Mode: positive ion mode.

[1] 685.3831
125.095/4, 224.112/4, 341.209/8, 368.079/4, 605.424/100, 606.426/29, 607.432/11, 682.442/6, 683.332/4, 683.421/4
Best ion formula, uncertain: C30H62NaO13S+. This scan alone may not settle the call. Elutes at 350 s.
Possible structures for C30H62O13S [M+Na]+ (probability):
  CCCCCCCCCCCCOCCOCCOCCOCCOCCOCCOCCOCCOCCOS(=O)(=O)O 0.30
  none of these 0.70

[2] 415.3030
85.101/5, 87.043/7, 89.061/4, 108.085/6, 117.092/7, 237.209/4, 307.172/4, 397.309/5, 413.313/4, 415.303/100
Best ion formula, uncertain: C21H44NaO6+. Another ion of the same compound would help confirm this. Elutes at 360 s.

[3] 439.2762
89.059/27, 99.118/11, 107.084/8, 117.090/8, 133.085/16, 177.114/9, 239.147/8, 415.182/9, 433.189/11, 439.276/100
Low-mass fragments fit 89.059 C4H9O2+. Commonly read as 89.059 (polyethylene glycol unit), though other structures fit. Elutes at 361 s.
